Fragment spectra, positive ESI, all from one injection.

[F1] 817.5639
[817.5647,10000] [precursor]
[645.4183,364] [C32H62NaO11+]
[617.3856,338] [C30H58NaO11+]
[228.2041,273]
[227.2010,328] [C14H27O2+]
[199.1698,238] [C12H23O2+]
[131.0701,500] [C6H11O3+]
[117.0912,286] [C6H13O2+]
[89.0599,508] [C4H9O2+]
[59.0496,1528] [C3H7O+]
Interpretation: [M+Na]+ of C42H82O13; a weak lead is CCCCCCCCCCCC(=O)OCCOCCOCCOCCOCCOCCOCCOCCOCCOCCOC(=O)CCCCCCCCC or something close to it. Confidence 0.64. Retention 536 s.
Ranked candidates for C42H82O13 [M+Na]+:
- CCCCCCCCCCCC(=O)OCCOCCOCCOCCOCCOCCOCCOCCOCCOCCOC(=O)CCCCCCCCC: 64%
- not listed: 36%

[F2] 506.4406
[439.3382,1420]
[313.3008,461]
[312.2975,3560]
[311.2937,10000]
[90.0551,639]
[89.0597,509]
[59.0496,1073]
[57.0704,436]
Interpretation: Tentative composition C28H60NO6+. Much of the strong signal is not assigned to this ion. Retention 521 s.

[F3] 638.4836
[338.3126,1593]
[337.3093,864] [C22H41O2+]
[312.2973,993]
[311.2938,10000] [C20H39O2+]
[161.0810,300]
[117.0546,1942] [C5H9O3+]
[89.0598,458] [C4H9O2+]
[71.0857,319]
[59.0496,1072] [C3H7O+]
Interpretation: [M+NH4]+ of C33H64O10; a weak lead is CCCCCCCCCCCCCCCCCC(=O)OCCOCCOCCOCCOCCOCCOCCC(=O)O or something close to it. Confidence 0.63. Retention 535 s.
Ranked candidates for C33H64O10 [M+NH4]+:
- CCCCCCCCCCCCCCCCCC(=O)OCCOCCOCCOCCOCCOCCOCCC(=O)O: 63%
- CCCCCCCCCCCCCCCCCC(=O)OCCOCCOCCOCCOCCOCCOCC(=O)OC: 7%
- CCCCCCCCCCCCCCCCCC(=O)OCCOCC(OCCO)C1OCC(OCCO)C1OCCCO: 3%
- not listed: 27%

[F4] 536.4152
[311.2939,2240] [C20H39O2+]
[228.2040,472]
[227.2008,10000] [C14H27O2+]
[199.1694,1385] [C12H23O2+]
[171.1382,1765] [C10H19O2+]
[143.1067,8745] [C8H15O2+]
[103.0387,427] [C4H7O3+]
[89.0598,869]
[71.0858,551] [C5H11+]
[57.0703,557] [C4H9+]
Interpretation: [M+NH4]+ of C28H54O8; a weak lead is CCCCCCCCCCCC(=O)OCCOCCOCCOCCOCCOC(=O)CCCCC or something close to it. Class: Glycerolipids. Confidence 0.67. Retention 499 s.
Ranked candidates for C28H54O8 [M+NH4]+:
- CCCCCCCCCCCC(=O)OCCOCCOCCOCCOCCOC(=O)CCCCC: 67%
- not listed: 33%

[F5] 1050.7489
[312.2971,721]
[311.2939,10000] [C20H39O2+]
[177.1122,442] [C8H17O4+]
[133.0860,2527]
[131.0858,446] [C10H11+]
[95.0854,592] [C7H11+]
[93.0698,486] [C7H9+]
[89.0597,4480] [C4H9O2+]
[87.0441,1100] [C4H7O2+]
[81.0700,614] [C6H9+]
Interpretation: C52H108NO19+; most likely C52H104O19 as [M+NH4]+. No structure assigned. Confidence 0.90. Retention 504 s.
Ranked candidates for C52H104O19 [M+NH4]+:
- CCCCCCCCCCCCCCCCCC(=O)OCCOCCOCCOCCOCCOCCOCCOCCOCCOCCOCCOCCOCCOCCOCCOCCOCCO (in silico): 19%
- not listed: 81%

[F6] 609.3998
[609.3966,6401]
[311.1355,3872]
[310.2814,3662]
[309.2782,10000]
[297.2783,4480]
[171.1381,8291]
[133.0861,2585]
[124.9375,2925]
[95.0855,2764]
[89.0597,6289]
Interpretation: Tentative formulas, best first: C34H57O9+, score 0.64. The first would be C34H56O9 as [M+H]+. Under C34H57O9+: assigned ions: 309.2782 C20H37O2+, 297.2783 C19H37O2+, 171.1381 C10H19O2+, 95.0855 C7H11+. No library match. Retention 495 s.

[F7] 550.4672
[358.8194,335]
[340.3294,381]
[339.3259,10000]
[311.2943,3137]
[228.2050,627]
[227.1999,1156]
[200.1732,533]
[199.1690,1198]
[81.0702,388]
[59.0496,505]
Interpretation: Tentative composition C30H64NO7+. A better scan would help confirm this. Much of the strong signal is not assigned to this ion. Retention 551 s.

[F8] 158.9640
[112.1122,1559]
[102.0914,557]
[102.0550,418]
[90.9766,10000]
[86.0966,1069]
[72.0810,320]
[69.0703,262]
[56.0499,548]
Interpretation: No formula scored well. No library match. Retention 562 s.

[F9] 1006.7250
[312.2959,758]
[311.2938,10000] [C20H39O2+]
[177.1123,523] [C8H17O4+]
[133.0859,2300]
[93.0698,475] [C7H9+]
[91.0543,606] [C7H7+]
[89.0598,4602] [C4H9O2+]
[87.0441,1241] [C4H7O2+]
[81.0700,812] [C6H9+]
[79.0545,515] [C6H7+]
Interpretation: C50H104NO18+; most likely C50H100O18 as [M+NH4]+. No structure assigned. Confidence 0.90. Retention 505 s.
Ranked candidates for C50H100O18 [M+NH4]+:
- CCCCCCCCCCCCCCCCCC(=O)OCCOCCOCCOCCOCCOCCOCCOCCOCCOCCOCCOCCOCCOCCOCCOCCO (in silico): 16%
- not listed: 84%

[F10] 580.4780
[312.2979,1175]
[311.2936,10000] [C20H39O2+]
[264.2677,443] [C18H34N+]
[103.0751,801] [C5H11O2+]
[59.0495,1114] [C3H7O+]
Interpretation: [M+NH4]+ of C31H62O8; probably CCCCCCCCCCCCCCCCCC(=O)OCCOCCOCCOCCOCCOCCOC or a near isomer. Class: Fatty Acyls. Confidence 0.70. Retention 542 s.
Ranked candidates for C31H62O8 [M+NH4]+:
- CCCCCCCCCCCCCCCCCC(=O)OCCOCCOCCOCCOCCOCCOC: 70%
- not listed: 30%

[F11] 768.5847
[337.3099,10000] [C22H41O2+]
[227.2005,1586] [C14H27O2+]
[225.1853,825] [C14H25O2+]
[133.0861,1630]
[127.0752,1116] [C7H11O2+]
[89.0597,3198] [C4H9O2+]
[87.0440,1254] [C4H7O2+]
[71.0858,953] [C5H11+]
[69.0701,895] [C5H9+]
[59.0496,1840] [C3H7O+]
Interpretation: [M+NH4]+ of C40H78O12; a weak lead is CCCCCCCCCCCC(=O)OCCOCCOCCOCCOCCOCCOCCOCCOCCOC(=O)CCCCCCCCC or something close to it. A better scan would help confirm this. Confidence 0.51. Retention 533 s.
Ranked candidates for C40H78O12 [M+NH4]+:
- CCCCCCCCCCCC(=O)OCCOCCOCCOCCOCCOCCOCCOCCOCCOC(=O)CCCCCCCCC: 36%
- CCCCCCCCCCCCCC(=O)OCCOCCOCCOCCOCCOCCOCCOCCOCCOC(=O)CCCCCCC (in silico): 7%
- not listed: 57%

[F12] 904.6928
[311.2950,1941] [C20H39O2+]
[177.1121,1746] [C8H17O4+]
[133.0859,4482]
[95.0855,1243] [C7H11+]
[89.0597,10000] [C4H9O2+]
[87.0441,2363] [C4H7O2+]
[85.1013,1721] [C6H13+]
[81.0700,1334] [C6H9+]
[71.0858,2603] [C5H11+]
[57.0704,1672] [C4H9+]
Interpretation: C46H98NO15+; most likely C46H94O15 as [M+NH4]+. No structure assigned. Class: Organooxygen compounds. Confidence 0.90. Retention 529 s.
Ranked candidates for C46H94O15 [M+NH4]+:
- CCCCCCCCCCCCCCCCCCOCCOCCOCCOCCOCCOCCOCCOCCOCCOCCOCCOCCOCCOCCO: 49%
- not listed: 51%

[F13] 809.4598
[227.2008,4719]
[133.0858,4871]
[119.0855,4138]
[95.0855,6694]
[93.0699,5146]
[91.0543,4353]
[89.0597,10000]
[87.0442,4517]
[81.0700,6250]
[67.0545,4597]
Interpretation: Fragments with one fitting formula: 119.0855 C9H11+, 95.0855 C7H11+, 93.0699 C7H9+, 91.0543 C7H7+, 89.0597 C4H9O2+, 87.0442 C4H7O2+, 81.0700 C6H9+, 67.0545 C5H7+. Commonly read as 91.0543 (benzyl or tropylium), 89.0597 (polyethylene glycol unit), though other structures fit. No formula scored well. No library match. Retention 498 s.

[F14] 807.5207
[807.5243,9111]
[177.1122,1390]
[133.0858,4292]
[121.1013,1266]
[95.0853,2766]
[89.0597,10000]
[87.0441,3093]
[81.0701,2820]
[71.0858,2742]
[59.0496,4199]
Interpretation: Fragments with one fitting formula: 95.0853 C7H11+, 89.0597 C4H9O2+, 87.0441 C4H7O2+, 81.0701 C6H9+, 71.0858 C5H11+, 59.0496 C3H7O+. Commonly read as 89.0597 (polyethylene glycol unit), though other structures fit. No formula scored well. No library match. Retention 512 s.

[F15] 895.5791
[133.0860,5083]
[95.0854,3823] [C7H11+]
[93.0698,3335] [C7H9+]
[91.0541,3743] [C7H7+]
[89.0598,10000] [C4H9O2+]
[87.0440,3701] [C4H7O2+]
[81.0701,4365] [C6H9+]
[79.0545,2942] [C6H7+]
[71.0858,2979] [C5H11+]
[67.0546,3389] [C5H7+]
Interpretation: Tentative composition C44H88KO15+. Another ion of the same compound would help confirm this. Confidence 0.55. Retention 508 s.

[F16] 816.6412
[227.2001,4377] [C14H27O2+]
[133.0860,4529]
[131.0704,4045] [C6H11O3+]
[117.0910,2910] [C6H13O2+]
[89.0597,10000] [C4H9O2+]
[87.0442,2443] [C4H7O2+]
[85.1013,2517] [C6H13+]
[71.0859,2893] [C5H11+]
[67.0547,2263] [C5H7+]
[59.0496,9224] [C3H7O+]
Interpretation: [M+NH4]+ of C42H86O13; a weak lead is CCCCCCCCCCCCCCCCCCOCCOCCOCCOCCOCCOCCOCCOCCOCCOCCOCCOCCO or something close to it. Confidence 0.50. Retention 533 s.
Ranked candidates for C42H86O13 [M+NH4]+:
- CCCCCCCCCCCCCCCCCCOCCOCCOCCOCCOCCOCCOCCOCCOCCOCCOCCOCCO: 18%
- not listed: 82%

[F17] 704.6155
[704.6185,10000] [precursor]
[564.5046,2311]
[563.5038,7358] [C36H67O4+]
[109.1014,2268] [C8H13+]
[95.0855,3008] [C7H11+]
[89.0599,4346]
[81.0702,2664] [C6H9+]
[69.0700,2515] [C5H9+]
[59.0496,2715] [C3H7O+]
[57.0704,2294] [C4H9+]
Interpretation: Tentatively the lipid Cer 42:1;O4 (C42H83NO5, [M+Na]+). Another ion of the same compound would help confirm this. Confidence 0.55. Retention 530 s.

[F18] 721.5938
[721.5988,10000] [precursor]
[227.2005,1439] [C14H27O2+]
[133.0861,817]
[117.0908,1179] [C6H13O2+]
[115.0751,791] [C6H11O2+]
[87.0443,859] [C4H7O2+]
[81.0314,1306] [C3H6NaO+]
[59.0496,9951] [C3H7O+]
[57.0341,878] [C3H5O+]
Interpretation: [M+Na]+ of C42H82O7; a weak lead is CCCCCCCCCCCCCCCCCC(=O)OCCOCCOCCOCCOC(=O)CCCCCCCCCCCCCCC or something close to it. Another ion of the same compound would help confirm this. Confidence 0.67. Retention 564 s.

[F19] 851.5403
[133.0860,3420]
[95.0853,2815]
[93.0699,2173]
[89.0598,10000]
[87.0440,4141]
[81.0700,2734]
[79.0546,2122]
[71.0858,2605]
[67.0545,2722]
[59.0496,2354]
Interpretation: Fragments with one fitting formula: 95.0853 C7H11+, 93.0699 C7H9+, 89.0598 C4H9O2+, 87.0440 C4H7O2+, 81.0700 C6H9+, 79.0546 C6H7+, 71.0858 C5H11+, 67.0545 C5H7+, 59.0496 C3H7O+. Commonly read as 89.0598 (polyethylene glycol unit), though other structures fit. No formula scored well. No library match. Retention 511 s.

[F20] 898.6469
[285.2050,1687] [C16H29O4+]
[255.2324,643] [C16H31O2+]
[228.2038,639]
[227.2006,10000] [C14H27O2+]
[199.1693,1066] [C12H23O2+]
[95.0855,392]
[89.0596,504] [C4H9O2+]
[87.0439,390]
[59.0496,1088] [C3H7O+]
[57.0703,354]
Interpretation: Tentative composition C46H92NO15+. Confidence 0.68. Retention 552 s.

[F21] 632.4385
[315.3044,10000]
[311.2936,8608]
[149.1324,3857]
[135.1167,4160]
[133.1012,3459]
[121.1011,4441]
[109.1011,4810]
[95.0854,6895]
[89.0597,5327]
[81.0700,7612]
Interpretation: Fragments with one fitting formula: 149.1324 C11H17+, 135.1167 C10H15+, 109.1011 C8H13+, 95.0854 C7H11+, 89.0597 C4H9O2+, 81.0700 C6H9+. Commonly read as 89.0597 (polyethylene glycol unit), though other structures fit. Tentative formulas, best first: C33H62NO10+, score 0.16. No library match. Retention 497 s.

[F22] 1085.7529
[145.1015,3816] [C11H13+]
[133.0858,5737]
[131.0857,4788] [C10H11+]
[119.0858,3223] [C9H11+]
[105.0700,3875] [C8H9+]
[95.0856,4504] [C7H11+]
[93.0698,5293] [C7H9+]
[89.0598,10000] [C4H9O2+]
[81.0701,4082] [C6H9+]
[79.0545,3406] [C6H7+]
Interpretation: [M+Na]+ of C54H110O19; a weak lead is CCCCCCCCCCCCCCCCCCOCCOCCOCCOCCOCCOCCOCCOCCOCCOCCOCCOCCOCCOCCOCCOCCOCCOCCO or something close to it. Class: Organooxygen compounds. Another ion of the same compound would help confirm this. Confidence 0.50. Retention 523 s.

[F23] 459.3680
[309.2782,10000] [C20H37O2+]
[123.1167,1969] [C9H15+]
[111.1168,3289] [C8H15+]
[109.1012,3127] [C8H13+]
[97.1012,5347] [C7H13+]
[95.0856,3982] [C7H11+]
[89.0598,3086]
[83.0857,4177] [C6H11+]
[81.0701,2881] [C6H9+]
[69.0702,2756] [C5H9+]
Interpretation: Tentatively the lipid FA 18:1 ester of tetraethylene glycol (C26H50O6, [M+H]+). Confidence 0.50. Retention 492 s.

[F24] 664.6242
[426.3924,591] [C26H52NO3+]
[298.2731,726] [C18H36NO2+]
[280.2628,5596] [C18H34NO+]
[263.2358,1552] [C18H31O+]
[262.2528,1506] [C18H32N+]
[95.0855,831] [C7H11+]
[81.0701,812] [C6H9+]
[60.0448,10000] [C2H6NO+]
[59.0496,825] [C3H7O+]
[57.0704,634] [C4H9+]
Interpretation: Probably Cer 42:1;O4, C42H83NO5, as [M+H-H2O]+. Confidence 0.77. Retention 526 s.

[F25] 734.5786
[554.5156,2905] [C34H68NO4+]
[282.2780,3052] [C18H36NO+]
[264.2679,985] [C18H34N+]
[133.0857,944]
[117.0911,3643] [C6H13O2+]
[89.0597,1407]
[87.0442,907] [C4H7O2+]
[60.0449,1533] [C2H6NO+]
[59.0496,10000] [C3H7O+]
[57.0341,990] [C3H5O+]
Interpretation: C40H80NO10+; most likely C40H79NO10 as [M+H]+. No structure assigned. A better scan would help confirm this. Confidence 0.83. Retention 540 s.

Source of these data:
Sample origin: Homo sapiens
Instrument: Q Exactive
Study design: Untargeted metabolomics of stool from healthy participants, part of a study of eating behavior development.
Material: stool
Method: C18 RP-UHPLC, Q Exactive, positive mode
Clinical group: healthy
Extract: ethanol-water (9:1)
Data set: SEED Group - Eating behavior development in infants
Tags: Metabolomics
MassIVE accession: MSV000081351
